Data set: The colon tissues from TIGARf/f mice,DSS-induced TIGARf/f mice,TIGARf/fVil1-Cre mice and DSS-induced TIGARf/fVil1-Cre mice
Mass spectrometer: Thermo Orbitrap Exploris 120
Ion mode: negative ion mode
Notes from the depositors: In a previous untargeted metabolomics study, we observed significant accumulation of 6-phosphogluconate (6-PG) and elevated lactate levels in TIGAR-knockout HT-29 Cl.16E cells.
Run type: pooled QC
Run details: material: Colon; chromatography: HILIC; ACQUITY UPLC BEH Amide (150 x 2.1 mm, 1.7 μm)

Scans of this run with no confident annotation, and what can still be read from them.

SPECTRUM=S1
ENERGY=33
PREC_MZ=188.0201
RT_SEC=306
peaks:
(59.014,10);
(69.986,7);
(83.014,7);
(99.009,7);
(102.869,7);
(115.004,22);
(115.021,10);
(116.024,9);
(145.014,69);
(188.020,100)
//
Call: Peaks explained: 145.014 C5H5O5-, 115.004 C4H3O4-. Ion formula probably C6H6NO6-.

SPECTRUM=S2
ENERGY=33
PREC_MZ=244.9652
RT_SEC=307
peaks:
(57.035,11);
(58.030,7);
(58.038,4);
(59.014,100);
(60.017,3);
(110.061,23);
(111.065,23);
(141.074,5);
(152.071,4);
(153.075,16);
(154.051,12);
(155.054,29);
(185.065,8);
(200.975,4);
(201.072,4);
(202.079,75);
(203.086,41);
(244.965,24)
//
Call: Not annotated. The spectrum may be mixed.

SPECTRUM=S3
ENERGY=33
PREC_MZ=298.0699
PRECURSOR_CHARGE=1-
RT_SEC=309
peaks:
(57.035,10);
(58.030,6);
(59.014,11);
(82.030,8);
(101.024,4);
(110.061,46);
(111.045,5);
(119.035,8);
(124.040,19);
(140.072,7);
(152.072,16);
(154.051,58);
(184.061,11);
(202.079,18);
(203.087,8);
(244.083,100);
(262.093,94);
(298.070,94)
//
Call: Ion C10H17ClNO7-, likely [M+Cl]- of C10H17NO7; structure open. Another ion of the same compound would help confirm this.

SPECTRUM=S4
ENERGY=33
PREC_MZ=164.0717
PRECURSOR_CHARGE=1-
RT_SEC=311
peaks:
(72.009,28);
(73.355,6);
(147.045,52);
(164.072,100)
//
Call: Peaks explained: 147.045 C9H7O2-, 72.009 C2H2NO2-. Phenylalanine, NC(Cc1ccccc1)C(=O)O; C9H11NO2, [M-H]-. No standard was run. Class: Carboxylic acids and derivatives.
Structure candidates for C9H11NO2 [M-H]-, most likely first: Phenylalanine, NC(Cc1ccccc1)C(=O)O (0.97); other (0.03)

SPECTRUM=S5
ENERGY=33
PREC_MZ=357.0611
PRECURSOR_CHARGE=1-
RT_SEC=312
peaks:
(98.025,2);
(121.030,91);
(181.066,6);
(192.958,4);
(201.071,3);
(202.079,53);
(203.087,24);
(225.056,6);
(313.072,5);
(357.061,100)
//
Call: Peaks explained: 225.056 C14H9O3-, 181.066 C13H9O-, 121.030 C7H5O2-. Ion formula probably C18H13O8-.
Structure candidates for C18H14O8 [M-H]-, most likely first: Dibenzoyl-tartaric acid, O=C(OC(C(=O)O)C(OC(=O)c1ccccc1)C(=O)O)c1ccccc1 (0.18); 4-[2-(4-carboxybenzoyl)oxyethoxycarbonyl]benzoic acid, O=C(O)c1ccc(C(=O)OCCOC(=O)c2ccc(C(=O)O)cc2)cc1 (0.18); 3-[2-(3-carboxybenzoyl)oxyethoxycarbonyl]benzoic acid, O=C(O)c1cccc(C(=O)OCCOC(=O)c2cccc(C(=O)O)c2)c1 (0.03); other (0.61)

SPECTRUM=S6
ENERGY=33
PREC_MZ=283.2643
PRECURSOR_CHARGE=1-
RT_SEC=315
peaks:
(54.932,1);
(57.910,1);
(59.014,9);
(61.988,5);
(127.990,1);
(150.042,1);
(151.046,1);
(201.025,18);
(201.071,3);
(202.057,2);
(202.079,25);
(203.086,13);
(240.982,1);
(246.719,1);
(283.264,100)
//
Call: The ion is C18H35O2-.

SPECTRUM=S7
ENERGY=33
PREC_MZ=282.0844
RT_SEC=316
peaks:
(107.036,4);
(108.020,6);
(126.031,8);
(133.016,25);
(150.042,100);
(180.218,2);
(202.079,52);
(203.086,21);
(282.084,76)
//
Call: Main product ions: 150.042 C5H4N5O-, 126.031 C4H4N3O2-, 108.020 C4H2N3O-. [M-H]- of C10H13N5O5; a weak lead is Guanosine, Nc1nc2c(ncn2C2OC(CO)C(O)C2O)c(=O)[nH]1 or something close to it.
Structure candidates for C10H13N5O5 [M-H]-, most likely first: Guanosine, Nc1nc2c(ncn2C2OC(CO)C(O)C2O)c(=O)[nH]1 (0.22); other (0.78)

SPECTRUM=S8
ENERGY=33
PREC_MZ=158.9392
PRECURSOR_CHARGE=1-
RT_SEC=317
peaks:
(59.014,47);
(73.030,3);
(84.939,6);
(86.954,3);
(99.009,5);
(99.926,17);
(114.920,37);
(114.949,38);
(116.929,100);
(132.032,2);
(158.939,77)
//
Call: Likely inorganic or metal-containing ion.

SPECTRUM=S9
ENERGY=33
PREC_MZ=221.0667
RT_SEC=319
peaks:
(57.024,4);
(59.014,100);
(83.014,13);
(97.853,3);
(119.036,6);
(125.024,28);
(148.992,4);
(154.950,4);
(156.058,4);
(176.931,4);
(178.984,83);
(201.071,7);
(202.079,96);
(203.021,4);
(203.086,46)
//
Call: Ion formula probably C8H13O7-. The spectrum may be mixed.

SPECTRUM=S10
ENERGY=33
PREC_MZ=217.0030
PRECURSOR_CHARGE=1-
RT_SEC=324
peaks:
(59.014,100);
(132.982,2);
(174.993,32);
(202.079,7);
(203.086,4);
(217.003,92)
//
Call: Candidate ion formulas, none certain: C4H11O6P2- (79% of fragment height). Precursor loses C2H2O to 174.993. Low-mass fragments fit 59.014 C2H3O2-.

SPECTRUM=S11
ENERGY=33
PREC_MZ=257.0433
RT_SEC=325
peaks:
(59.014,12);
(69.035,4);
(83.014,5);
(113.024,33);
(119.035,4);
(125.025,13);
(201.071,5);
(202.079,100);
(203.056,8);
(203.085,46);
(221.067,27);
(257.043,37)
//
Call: Precursor loses HCl to 221.067. Low-mass fragments fit 125.025 C6H5O3-, 113.024 C5H5O3-, 83.014 C4H3O2-, 59.014 C2H3O2-. Often a marker: 113.024 (hexuronic acid or hexose fragment); isomers are possible.

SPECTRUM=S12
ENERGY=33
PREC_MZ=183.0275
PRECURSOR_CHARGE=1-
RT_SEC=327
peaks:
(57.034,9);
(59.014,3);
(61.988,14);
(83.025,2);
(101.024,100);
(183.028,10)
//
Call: Low-mass fragments fit 101.024 C4H5O3-, 57.034 C3H5O-.

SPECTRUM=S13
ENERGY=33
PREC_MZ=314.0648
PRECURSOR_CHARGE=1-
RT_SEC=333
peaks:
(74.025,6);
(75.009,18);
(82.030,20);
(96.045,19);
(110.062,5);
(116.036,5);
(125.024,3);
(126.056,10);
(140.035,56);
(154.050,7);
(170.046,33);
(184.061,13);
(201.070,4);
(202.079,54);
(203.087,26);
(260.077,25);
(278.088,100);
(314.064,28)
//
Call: Ion C10H17ClNO8-, likely [M+Cl]- of C10H17NO8; structure open. Another ion of the same compound would help confirm this.

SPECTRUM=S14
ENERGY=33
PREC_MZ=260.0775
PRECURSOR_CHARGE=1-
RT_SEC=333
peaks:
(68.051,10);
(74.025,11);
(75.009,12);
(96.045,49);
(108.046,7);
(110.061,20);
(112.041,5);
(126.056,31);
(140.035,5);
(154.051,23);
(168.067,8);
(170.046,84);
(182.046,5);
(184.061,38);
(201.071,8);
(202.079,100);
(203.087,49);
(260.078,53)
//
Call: Fragments: 184.061 C8H10NO4-, 170.046 C7H8NO4-, 154.051 C7H8NO3-, 126.056 C6H8NO2-, 110.061 C6H8NO-, 96.045 C5H6NO-. Ion formula probably C10H14NO7-.

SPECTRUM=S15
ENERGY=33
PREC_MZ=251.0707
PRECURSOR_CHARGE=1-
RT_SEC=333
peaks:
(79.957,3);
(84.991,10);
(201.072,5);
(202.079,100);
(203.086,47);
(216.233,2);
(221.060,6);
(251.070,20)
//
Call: Candidate ion formulas, none certain: C16H11O3- (60% of fragment height).

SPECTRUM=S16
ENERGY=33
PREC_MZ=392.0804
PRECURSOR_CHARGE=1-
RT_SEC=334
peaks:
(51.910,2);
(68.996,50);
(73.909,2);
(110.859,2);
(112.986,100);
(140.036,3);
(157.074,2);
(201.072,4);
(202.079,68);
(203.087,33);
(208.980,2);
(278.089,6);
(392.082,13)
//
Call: Ion C12H17F3NO10-, likely [M+CF3COO]- of C10H17NO8; structure open. Another ion of the same compound would help confirm this.

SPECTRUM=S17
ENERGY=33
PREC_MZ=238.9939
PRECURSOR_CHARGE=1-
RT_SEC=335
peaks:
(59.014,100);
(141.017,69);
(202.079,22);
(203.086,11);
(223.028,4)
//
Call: Reads as salt cluster ion (C4H9O8PNa-).

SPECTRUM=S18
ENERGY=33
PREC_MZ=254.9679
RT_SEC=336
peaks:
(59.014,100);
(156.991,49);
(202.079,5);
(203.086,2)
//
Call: Reads as salt cluster ion (C4H9O8PK-). This scan alone may not settle the call.

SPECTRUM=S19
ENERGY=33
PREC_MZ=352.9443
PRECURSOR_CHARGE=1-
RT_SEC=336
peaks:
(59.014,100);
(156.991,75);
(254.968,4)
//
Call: Reads as salt cluster ion (C6H12O10PK2-).

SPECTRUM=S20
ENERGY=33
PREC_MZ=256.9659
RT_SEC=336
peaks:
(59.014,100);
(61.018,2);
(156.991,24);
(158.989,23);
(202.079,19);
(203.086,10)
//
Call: Precursor loses H3PO4 to 158.989.

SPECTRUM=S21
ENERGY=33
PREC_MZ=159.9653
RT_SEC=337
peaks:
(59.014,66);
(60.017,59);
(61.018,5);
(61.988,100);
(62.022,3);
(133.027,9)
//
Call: Reads as salt cluster ion (C2H3NO5K-). The spectrum may be mixed.

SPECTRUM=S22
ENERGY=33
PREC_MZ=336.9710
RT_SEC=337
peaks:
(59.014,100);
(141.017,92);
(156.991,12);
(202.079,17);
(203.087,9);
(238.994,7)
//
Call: Reads as salt cluster ion (C8H12O8NaK2-).

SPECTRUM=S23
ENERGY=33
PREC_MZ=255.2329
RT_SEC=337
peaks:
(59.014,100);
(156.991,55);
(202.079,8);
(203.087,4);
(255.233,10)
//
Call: Ion C16H31O2-, likely [M-H]- of C16H32O2; structure open. The spectrum may be mixed.
Structure candidates for C16H32O2 [M-H]-, most likely first: Tetradecyl acetate, CCCCCCCCCCCCCCOC(C)=O (0.15); other (0.85)

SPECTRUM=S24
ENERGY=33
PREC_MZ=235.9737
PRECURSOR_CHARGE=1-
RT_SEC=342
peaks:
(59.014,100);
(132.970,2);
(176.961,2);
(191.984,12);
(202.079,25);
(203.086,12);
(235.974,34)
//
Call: Precursor loses CO2 to 191.984.

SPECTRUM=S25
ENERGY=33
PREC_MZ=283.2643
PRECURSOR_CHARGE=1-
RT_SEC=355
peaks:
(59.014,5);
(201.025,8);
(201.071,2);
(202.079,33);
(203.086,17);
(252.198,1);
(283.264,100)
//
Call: Ion C18H35O2-, likely [M-H]- of C18H36O2; structure open.
